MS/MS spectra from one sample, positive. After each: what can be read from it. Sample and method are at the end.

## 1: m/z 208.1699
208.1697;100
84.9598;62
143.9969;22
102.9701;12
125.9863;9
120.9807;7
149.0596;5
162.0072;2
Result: Tentative composition C13H22NO+. This scan alone may not settle the call. Eluted at 4.1 min.

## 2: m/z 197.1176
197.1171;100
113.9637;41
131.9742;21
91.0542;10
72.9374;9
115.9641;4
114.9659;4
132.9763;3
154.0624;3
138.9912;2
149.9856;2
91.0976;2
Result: Tentative composition C11H17O3+. The call may need more than this one scan. Eluted at 4.2 min.

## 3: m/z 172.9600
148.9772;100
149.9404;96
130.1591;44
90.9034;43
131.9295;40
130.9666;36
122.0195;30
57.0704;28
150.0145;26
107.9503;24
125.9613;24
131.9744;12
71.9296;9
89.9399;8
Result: Reads as inorganic or metal-containing ion. (p = 0.80). Eluted at 4.2 min.

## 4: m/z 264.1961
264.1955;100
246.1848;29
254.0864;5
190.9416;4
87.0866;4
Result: Likely formula C16H25NO2 ([M+H]+, ion C16H26NO2+). (p = 0.72). Eluted at 4.2 min.
Possible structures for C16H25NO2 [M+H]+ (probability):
Fawcettimine, CC1CC2CC(=O)C3CCCN4CCCC23C4(O)C1, p=35%
Lycodoline, CC1CC2CC(=O)C3CCCN4CCCC2(O)C34C1, p=14%
Annofoline, CC1CC23C4CCCN2CCCC3C(CC4O)C1=O, p=6%
other, p=45%
Peak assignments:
264.1955 C16H26NO2+ (precursor)
246.1848 C16H24NO+

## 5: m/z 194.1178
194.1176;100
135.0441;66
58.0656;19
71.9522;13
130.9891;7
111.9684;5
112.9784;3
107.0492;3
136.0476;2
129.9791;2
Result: Likely formula C11H16NO2 ([M]+, ion C11H16NO2+). (p = 0.81). Eluted at 4.2 min.
Possible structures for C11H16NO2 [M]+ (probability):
(4-carboxyphenyl)methyl-trimethylazanium, C[N+](C)(C)Cc1ccc(C(=O)O)cc1, p=48%
(3-carboxyphenyl)methyl-trimethylazanium, C[N+](C)(C)Cc1cccc(C(=O)O)c1, p=3%
other, p=49%
Peak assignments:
194.1176 C11H16NO2+ (precursor)
135.0441 C8H7O2+
107.0492 C7H7O+
58.0656 C3H8N+

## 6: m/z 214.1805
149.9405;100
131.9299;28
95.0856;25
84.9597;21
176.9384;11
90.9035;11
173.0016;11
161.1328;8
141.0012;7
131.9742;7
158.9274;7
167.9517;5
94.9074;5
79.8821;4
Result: Tentative composition C12H24NO2+. The call may need more than this one scan. Much of the strong signal is not assigned to this ion. Eluted at 4.2 min.

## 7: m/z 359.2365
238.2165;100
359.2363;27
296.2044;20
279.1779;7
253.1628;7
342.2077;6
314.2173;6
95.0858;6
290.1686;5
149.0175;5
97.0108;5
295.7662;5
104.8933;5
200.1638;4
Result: Likely formula C18H34N2O3S ([M+H]+, ion C18H35N2O3S+). Class: Carboxylic acids and derivatives. (p = 0.71). Eluted at 4.3 min.
Peak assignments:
359.2363 C18H35N2O3S+ (precursor)
296.2044 C17H30NOS+
279.1779 C17H27OS+
253.1628 C15H25OS+
238.2165 C15H28NO+
200.1638 C11H22NO2+
149.0175 C7H5N2S+
97.0108 C5H5S+
95.0858 C7H11+

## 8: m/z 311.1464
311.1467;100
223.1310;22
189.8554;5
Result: The ion is C14H24NaO6+. This scan alone may not settle the call. (p = 0.91). Eluted at 4.3 min.
Peak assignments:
311.1467 C14H24NaO6+ (precursor)
223.1310 C11H20NaO3+

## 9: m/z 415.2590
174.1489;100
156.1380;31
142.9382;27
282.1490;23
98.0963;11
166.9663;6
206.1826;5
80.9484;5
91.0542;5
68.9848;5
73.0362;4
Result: Tentative composition C24H35N2O4+. This scan alone may not settle the call. (p = 0.69). Eluted at 4.3 min.
Peak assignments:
282.1490 C18H20NO2+
174.1489 C9H20NO2+
156.1380 C9H18NO+
98.0963 C6H12N+
91.0542 C7H7+

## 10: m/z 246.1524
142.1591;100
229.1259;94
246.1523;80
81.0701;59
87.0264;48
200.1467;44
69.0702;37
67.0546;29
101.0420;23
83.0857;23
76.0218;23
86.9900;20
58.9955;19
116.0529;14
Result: [M+H]+ of C12H23NO2S, probably 2-octyl-1,3-thiazolidine-4-carboxylic acid, CCCCCCCCC1NC(C(=O)O)CS1. Class: Carboxylic acids and derivatives. (p = 0.70). Eluted at 4.4 min.
Possible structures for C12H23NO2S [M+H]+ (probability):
2-octyl-1,3-thiazolidine-4-carboxylic acid, CCCCCCCCC1NC(C(=O)O)CS1, p=70%
other, p=30%
Peak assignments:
246.1523 C12H24NO2S+ (precursor)
229.1259 C12H21O2S+
200.1467 C11H22NS+
142.1591 C9H20N+
116.0529 C5H10NS+
101.0420 C5H9S+
87.0264 C4H7S+
86.9900 C3H3OS+
83.0857 C6H11+
81.0701 C6H9+
76.0218 C2H6NS+
69.0702 C5H9+
67.0546 C5H7+
58.9955 C2H3S+

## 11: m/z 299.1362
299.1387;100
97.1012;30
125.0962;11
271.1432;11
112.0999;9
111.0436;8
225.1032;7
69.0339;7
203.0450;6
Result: Tentative composition C17H19N2O3+. (p = 0.56). Eluted at 4.4 min.
Peak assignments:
299.1387 C17H19N2O3+ (precursor)
271.1432 C16H19N2O2+
225.1032 C14H13N2O+
203.0450 C10H7N2O3+
125.0962 C8H13O+
111.0436 C6H7O2+
97.1012 C7H13+
69.0339 C4H5O+

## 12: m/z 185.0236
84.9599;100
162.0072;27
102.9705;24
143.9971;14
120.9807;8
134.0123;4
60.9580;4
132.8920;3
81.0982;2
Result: Probably not a sample metabolite as such: calcium adduct ion, CaC5H9N2O3+. (p = 0.93). Eluted at 4.4 min.

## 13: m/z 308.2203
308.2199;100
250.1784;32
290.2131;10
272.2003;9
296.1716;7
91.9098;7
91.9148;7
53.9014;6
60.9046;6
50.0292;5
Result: Tentative composition C16H31NNaO3+. This scan alone may not settle the call. Eluted at 4.4 min.

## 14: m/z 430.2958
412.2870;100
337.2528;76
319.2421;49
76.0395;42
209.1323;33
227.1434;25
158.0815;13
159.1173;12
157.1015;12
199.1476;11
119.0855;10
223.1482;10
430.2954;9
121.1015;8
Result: The ion is C26H40NO4+. Class: Steroids and steroid derivatives. (p = 1.00). Eluted at 4.5 min.
Peak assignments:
430.2954 C26H40NO4+ (precursor)
337.2528 C24H33O+
319.2421 C24H31+
227.1434 C16H19O+
223.1482 C17H19+
209.1323 C16H17+
199.1476 C15H19+
159.1173 C12H15+
158.0815 C7H12NO3+
157.1015 C12H13+
121.1015 C9H13+
119.0855 C9H11+
76.0395 C2H6NO2+

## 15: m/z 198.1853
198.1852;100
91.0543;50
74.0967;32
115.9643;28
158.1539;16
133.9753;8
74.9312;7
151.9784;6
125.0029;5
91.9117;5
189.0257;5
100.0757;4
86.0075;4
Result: Tentative composition C12H24NO+. (p = 0.74). Eluted at 4.6 min.
Peak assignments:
198.1852 C12H24NO+ (precursor)
158.1539 C9H20NO+
100.0757 C5H10NO+
91.0543 C7H7+
74.0967 C4H12N+

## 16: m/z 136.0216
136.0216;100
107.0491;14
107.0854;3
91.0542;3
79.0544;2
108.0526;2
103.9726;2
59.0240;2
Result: No confident formula. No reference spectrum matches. Eluted at 4.6 min.

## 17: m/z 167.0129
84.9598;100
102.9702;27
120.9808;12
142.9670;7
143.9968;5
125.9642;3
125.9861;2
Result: Reads as inorganic or metal-containing ion. (p = 0.80). Eluted at 4.6 min.

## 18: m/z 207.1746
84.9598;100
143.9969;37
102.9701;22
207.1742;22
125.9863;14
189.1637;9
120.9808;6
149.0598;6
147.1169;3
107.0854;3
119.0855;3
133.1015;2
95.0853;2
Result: Tentative composition C14H23O+. This scan alone may not settle the call. Much of the strong signal is not assigned to this ion. Eluted at 4.6 min.

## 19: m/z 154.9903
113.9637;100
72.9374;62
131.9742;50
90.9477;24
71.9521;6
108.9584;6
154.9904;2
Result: Reads as inorganic or metal-containing ion. (p = 0.80). Eluted at 4.6 min.

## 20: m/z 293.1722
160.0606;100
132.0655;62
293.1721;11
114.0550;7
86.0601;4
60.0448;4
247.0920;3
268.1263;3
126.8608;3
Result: By mass alone: 160.0606 C6H10NO4+, 132.0655 C5H10NO3+, 114.0550 C5H8NO2+. No confident formula. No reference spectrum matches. Eluted at 4.6 min.

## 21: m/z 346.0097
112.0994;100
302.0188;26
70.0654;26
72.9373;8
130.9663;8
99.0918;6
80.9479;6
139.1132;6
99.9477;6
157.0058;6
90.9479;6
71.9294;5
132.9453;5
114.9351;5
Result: Neutral losses: CO2 to 302.0188. By mass alone: 99.0918 C5H11N2+, 70.0654 C4H8N+. No confident formula. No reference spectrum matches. Eluted at 4.7 min.

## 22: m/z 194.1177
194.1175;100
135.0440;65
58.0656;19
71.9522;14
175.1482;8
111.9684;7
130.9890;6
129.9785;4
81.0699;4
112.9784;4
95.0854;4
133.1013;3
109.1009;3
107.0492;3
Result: Likely formula C11H16NO2 ([M]+, ion C11H16NO2+). (p = 0.78). Eluted at 4.7 min.
Possible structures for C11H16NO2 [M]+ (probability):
(4-carboxyphenyl)methyl-trimethylazanium, C[N+](C)(C)Cc1ccc(C(=O)O)cc1, p=48%
(3-carboxyphenyl)methyl-trimethylazanium, C[N+](C)(C)Cc1cccc(C(=O)O)c1, p=3%
other, p=49%
Peak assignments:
194.1175 C11H16NO2+ (precursor)
135.0440 C8H7O2+
133.1013 C10H13+
109.1009 C8H13+
107.0492 C7H7O+
95.0854 C7H11+
81.0699 C6H9+
58.0656 C3H8N+

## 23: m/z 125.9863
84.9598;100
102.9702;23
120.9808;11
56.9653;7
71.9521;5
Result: Probably not a sample metabolite as such: calcium adduct ion, CaC3H4NO2+. (p = 0.65). Eluted at 4.7 min.

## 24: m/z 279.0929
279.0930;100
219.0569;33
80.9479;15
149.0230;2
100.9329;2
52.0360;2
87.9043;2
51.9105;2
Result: The ion is C18H16OP+. Eluted at 4.7 min.

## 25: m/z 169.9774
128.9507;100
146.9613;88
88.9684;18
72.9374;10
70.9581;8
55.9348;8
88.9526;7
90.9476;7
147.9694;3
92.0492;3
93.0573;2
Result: Reads as inorganic or metal-containing ion. (p = 0.80). Eluted at 4.8 min.

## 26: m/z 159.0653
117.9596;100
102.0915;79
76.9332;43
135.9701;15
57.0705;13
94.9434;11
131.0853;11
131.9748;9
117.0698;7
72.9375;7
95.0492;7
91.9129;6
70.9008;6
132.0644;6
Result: Reads as inorganic or metal-containing ion. This scan alone may not settle the call. (p = 0.78). Eluted at 4.8 min.

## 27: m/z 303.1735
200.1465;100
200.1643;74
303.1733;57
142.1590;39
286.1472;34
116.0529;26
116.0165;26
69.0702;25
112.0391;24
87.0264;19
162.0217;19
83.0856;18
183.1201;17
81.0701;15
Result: Likely 2-[(2-octyl-1,3-thiazolidine-4-carbonyl)amino]acetic acid, CCCCCCCCC1NC(C(=O)NCC(=O)O)CS1 or a close isomer (C14H26N2O3S, [M+H]+). Class: Carboxylic acids and derivatives. (p = 0.72). Eluted at 4.8 min.
Possible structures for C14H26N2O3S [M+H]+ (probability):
2-[(2-octyl-1,3-thiazolidine-4-carbonyl)amino]acetic acid, CCCCCCCCC1NC(C(=O)NCC(=O)O)CS1, p=72%
other, p=28%
Peak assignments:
303.1733 C14H27N2O3S+ (precursor)
286.1472 C14H24NO3S+
200.1643 C11H22NO2+
200.1465 C11H22NS+
183.1201 C11H19S+
162.0217 C5H8NO3S+
142.1590 C9H20N+
116.0529 C5H10NS+
116.0165 C4H6NOS+
112.0391 C5H6NO2+
87.0264 C4H7S+
83.0856 C6H11+
81.0701 C6H9+
69.0702 C5H9+

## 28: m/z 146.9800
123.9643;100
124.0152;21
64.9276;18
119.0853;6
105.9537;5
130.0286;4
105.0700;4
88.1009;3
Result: Reads as inorganic or metal-containing ion. This scan alone may not settle the call. (p = 0.73). Eluted at 4.8 min.

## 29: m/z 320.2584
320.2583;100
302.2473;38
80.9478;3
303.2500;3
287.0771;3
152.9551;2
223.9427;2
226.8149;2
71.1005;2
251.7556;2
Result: The ion is C20H34NO2+. This scan alone may not settle the call. (p = 0.97). Eluted at 4.8 min.
Possible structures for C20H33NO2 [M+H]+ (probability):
CC(O)C1CCC2C3CCC4NC(=O)CCC4(C)C3CCC12C, p=7%
CC12CCCC1C1CCC3CC(=O)NC(CO)CC3(C)C1CC2, p=3%
other, p=90%
Peak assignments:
320.2583 C20H34NO2+ (precursor)
302.2473 C20H32NO+

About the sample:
Organism or sample type: Homo sapiens
Instrument: Q Exactive
This injection: material: blood plasma; extract: methanol-water (4:1); sampling clock time: 23:15; time: Visit1; clinical group: sleep deprivation; method: C18 positive mode Q Exactive
Data set: ONR Primary - Human-Plasma
